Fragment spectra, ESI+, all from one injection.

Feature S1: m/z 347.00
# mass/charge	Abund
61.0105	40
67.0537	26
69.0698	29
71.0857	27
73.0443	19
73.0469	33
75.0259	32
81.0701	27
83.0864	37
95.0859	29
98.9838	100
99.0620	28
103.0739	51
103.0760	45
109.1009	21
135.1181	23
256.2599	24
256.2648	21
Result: By mass alone: 109.1009 C8H13+, 95.0859 C7H11+, 81.0701 C6H9+, 71.0857 C5H11+, 69.0698 C5H9+. It comes off at 856 s.

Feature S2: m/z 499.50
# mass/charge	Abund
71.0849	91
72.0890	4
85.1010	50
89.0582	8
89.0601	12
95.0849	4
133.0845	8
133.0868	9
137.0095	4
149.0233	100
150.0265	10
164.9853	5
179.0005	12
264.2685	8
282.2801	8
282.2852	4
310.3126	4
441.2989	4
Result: By mass alone: 89.0601 C4H9O2+, 85.1010 C6H13+. It comes off at 856 s.

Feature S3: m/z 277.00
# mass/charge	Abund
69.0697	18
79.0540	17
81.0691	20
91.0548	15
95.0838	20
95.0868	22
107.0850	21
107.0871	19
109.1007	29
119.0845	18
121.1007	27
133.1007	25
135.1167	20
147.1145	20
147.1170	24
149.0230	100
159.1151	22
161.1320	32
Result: By mass alone: 149.0230 C8H5O3+, 91.0548 C7H7+, 79.0540 C6H7+, 69.0697 C5H9+. Commonly read as 149.0230 (phthalate), though other structures fit. It comes off at 856 s.

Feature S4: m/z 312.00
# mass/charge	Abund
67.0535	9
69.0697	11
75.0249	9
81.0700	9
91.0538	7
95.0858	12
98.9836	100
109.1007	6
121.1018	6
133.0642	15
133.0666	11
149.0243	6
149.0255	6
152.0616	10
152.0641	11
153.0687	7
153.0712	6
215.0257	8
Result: By mass alone: 95.0858 C7H11+, 81.0700 C6H9+, 69.0697 C5H9+. It comes off at 856 s.

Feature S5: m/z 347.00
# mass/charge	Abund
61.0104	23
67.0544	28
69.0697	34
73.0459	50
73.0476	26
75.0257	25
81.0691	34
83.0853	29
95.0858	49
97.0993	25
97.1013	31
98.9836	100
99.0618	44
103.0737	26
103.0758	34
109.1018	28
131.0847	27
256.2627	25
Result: By mass alone: 103.0758 C5H11O2+, 97.1013 C7H13+, 95.0858 C7H11+, 83.0853 C6H11+, 69.0697 C5H9+, 67.0544 C5H7+. It comes off at 856 s.

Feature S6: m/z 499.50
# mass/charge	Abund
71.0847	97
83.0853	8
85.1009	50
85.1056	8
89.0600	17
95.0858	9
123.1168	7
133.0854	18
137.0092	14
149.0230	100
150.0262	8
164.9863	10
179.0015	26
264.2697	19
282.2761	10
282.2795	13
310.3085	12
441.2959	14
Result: By mass alone: 149.0230 C8H5O3+, 123.1168 C9H15+, 95.0858 C7H11+, 89.0600 C4H9O2+, 85.1009 C6H13+, 83.0853 C6H11+. Commonly read as 149.0230 (phthalate), 89.0600 (polyethylene glycol unit), though other structures fit. It comes off at 857 s.

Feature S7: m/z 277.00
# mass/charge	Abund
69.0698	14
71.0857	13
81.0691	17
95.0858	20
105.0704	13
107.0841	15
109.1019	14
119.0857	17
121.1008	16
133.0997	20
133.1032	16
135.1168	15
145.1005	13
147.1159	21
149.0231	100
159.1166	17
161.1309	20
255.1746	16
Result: By mass alone: 149.0231 C8H5O3+, 71.0857 C5H11+, 69.0698 C5H9+. Commonly read as 149.0231 (phthalate), though other structures fit. It comes off at 857 s.

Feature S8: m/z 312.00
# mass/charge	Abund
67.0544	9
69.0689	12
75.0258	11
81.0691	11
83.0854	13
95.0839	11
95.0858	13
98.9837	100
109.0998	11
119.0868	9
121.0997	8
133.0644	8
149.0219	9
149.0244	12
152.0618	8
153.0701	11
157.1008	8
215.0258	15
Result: By mass alone: 95.0858 C7H11+, 83.0854 C6H11+, 67.0544 C5H7+. It comes off at 857 s.

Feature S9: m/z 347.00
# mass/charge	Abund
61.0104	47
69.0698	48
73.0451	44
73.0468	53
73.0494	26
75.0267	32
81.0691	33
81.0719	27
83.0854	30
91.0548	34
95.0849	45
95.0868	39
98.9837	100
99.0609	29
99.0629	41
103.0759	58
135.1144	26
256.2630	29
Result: By mass alone: 103.0759 C5H11O2+, 83.0854 C6H11+, 69.0698 C5H9+. It comes off at 857 s.

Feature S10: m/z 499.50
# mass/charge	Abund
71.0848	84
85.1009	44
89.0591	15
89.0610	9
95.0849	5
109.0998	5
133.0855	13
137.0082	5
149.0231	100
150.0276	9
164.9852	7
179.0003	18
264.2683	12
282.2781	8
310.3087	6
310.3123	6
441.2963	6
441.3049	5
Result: By mass alone: 149.0231 C8H5O3+, 85.1009 C6H13+. Commonly read as 149.0231 (phthalate), though other structures fit. It comes off at 857 s.

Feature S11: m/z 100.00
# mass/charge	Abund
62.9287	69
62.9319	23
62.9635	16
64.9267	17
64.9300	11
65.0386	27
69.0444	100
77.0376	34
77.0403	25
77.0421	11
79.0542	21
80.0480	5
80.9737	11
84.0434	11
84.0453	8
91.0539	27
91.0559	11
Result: Unknown. It comes off at 857 s.

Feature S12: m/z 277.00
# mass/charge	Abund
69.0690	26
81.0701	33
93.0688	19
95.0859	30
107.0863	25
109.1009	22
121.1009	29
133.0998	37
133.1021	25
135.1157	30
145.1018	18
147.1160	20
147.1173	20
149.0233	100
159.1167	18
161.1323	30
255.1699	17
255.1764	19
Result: No annotation. It comes off at 857 s.

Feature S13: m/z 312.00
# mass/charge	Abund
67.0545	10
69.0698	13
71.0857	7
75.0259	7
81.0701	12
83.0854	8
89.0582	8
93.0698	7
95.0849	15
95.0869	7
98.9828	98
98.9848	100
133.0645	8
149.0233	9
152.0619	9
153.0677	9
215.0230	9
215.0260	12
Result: By mass alone: 93.0698 C7H9+, 83.0854 C6H11+, 81.0701 C6H9+, 71.0857 C5H11+, 69.0698 C5H9+, 67.0545 C5H7+. It comes off at 857 s.

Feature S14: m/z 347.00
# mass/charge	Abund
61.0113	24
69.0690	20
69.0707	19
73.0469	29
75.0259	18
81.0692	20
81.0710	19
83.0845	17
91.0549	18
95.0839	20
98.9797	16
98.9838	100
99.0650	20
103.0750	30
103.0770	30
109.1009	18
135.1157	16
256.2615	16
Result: By mass alone: 109.1009 C8H13+. It comes off at 857 s.

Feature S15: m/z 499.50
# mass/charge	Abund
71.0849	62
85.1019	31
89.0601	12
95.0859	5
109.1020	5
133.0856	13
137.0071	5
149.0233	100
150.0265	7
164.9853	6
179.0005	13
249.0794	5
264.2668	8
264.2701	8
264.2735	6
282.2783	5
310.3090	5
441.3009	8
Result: By mass alone: 95.0859 C7H11+, 89.0601 C4H9O2+. It comes off at 857 s.

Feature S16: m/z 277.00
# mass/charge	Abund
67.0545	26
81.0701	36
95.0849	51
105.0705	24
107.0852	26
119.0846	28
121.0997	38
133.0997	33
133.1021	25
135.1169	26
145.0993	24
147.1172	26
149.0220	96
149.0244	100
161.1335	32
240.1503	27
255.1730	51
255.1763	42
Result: By mass alone: 67.0545 C5H7+. It comes off at 858 s.

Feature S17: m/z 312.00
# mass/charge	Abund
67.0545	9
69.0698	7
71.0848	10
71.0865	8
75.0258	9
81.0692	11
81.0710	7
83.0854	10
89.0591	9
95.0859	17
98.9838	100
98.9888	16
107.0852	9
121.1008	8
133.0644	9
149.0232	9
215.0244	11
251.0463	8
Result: By mass alone: 149.0232 C8H5O3+, 107.0852 C8H11+, 95.0859 C7H11+, 83.0854 C6H11+, 69.0698 C5H9+, 67.0545 C5H7+. It comes off at 858 s.

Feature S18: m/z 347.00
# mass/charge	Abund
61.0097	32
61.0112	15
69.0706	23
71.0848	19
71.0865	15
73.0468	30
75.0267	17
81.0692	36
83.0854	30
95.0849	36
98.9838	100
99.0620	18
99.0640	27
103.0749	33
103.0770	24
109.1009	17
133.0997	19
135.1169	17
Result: By mass alone: 135.1169 C10H15+, 109.1009 C8H13+, 83.0854 C6H11+. It comes off at 858 s.

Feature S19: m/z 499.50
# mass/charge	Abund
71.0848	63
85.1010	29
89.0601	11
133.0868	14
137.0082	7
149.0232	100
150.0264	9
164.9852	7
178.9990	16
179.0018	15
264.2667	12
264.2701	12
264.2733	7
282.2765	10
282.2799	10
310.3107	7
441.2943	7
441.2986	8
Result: By mass alone: 149.0232 C8H5O3+, 89.0601 C4H9O2+, 85.1010 C6H13+. Commonly read as 149.0232 (phthalate), though other structures fit. It comes off at 858 s.

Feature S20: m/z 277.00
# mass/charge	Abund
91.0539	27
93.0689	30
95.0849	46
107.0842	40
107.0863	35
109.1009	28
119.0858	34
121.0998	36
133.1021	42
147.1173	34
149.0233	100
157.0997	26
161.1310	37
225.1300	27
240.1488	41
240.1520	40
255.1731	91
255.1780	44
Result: By mass alone: 91.0539 C7H7+. Commonly read as 91.0539 (benzyl or tropylium), though other structures fit. It comes off at 858 s.

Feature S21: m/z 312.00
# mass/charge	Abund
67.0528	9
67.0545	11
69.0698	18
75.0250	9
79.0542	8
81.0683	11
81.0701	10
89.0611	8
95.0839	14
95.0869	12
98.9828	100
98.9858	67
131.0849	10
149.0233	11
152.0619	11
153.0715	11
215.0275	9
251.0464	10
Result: By mass alone: 81.0701 C6H9+, 79.0542 C6H7+, 69.0698 C5H9+, 67.0545 C5H7+. It comes off at 858 s.

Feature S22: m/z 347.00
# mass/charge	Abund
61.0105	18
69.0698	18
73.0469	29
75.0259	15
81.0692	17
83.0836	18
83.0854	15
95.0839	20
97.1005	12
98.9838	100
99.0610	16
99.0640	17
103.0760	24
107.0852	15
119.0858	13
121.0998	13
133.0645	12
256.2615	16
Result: By mass alone: 133.0645 C9H9O+, 119.0858 C9H11+, 107.0852 C8H11+, 83.0854 C6H11+, 69.0698 C5H9+. It comes off at 858 s.

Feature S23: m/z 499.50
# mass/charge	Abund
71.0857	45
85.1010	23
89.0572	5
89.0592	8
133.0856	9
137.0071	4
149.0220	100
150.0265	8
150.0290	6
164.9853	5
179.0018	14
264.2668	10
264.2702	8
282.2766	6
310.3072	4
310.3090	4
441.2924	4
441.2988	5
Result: By mass alone: 85.1010 C6H13+, 71.0857 C5H11+. It comes off at 858 s.

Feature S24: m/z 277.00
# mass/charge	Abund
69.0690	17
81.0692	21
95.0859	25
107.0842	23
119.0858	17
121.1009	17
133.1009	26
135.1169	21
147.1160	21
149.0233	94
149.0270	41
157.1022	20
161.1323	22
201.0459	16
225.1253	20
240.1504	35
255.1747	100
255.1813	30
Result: No confident match or formula. It comes off at 858 s.

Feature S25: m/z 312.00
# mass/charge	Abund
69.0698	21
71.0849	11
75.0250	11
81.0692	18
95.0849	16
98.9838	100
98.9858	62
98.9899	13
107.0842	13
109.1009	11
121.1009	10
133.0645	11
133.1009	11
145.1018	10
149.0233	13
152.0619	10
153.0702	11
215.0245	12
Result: By mass alone: 109.1009 C8H13+, 69.0698 C5H9+. It comes off at 858 s.

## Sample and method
Study organism: Water
Study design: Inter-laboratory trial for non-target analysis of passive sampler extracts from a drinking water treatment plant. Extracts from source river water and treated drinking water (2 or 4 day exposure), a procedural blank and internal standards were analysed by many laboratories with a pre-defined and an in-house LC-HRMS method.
Run details: material: drinking water passive sampler extract; method: pre-defined method, reversed-phase LC-HRMS
Accession: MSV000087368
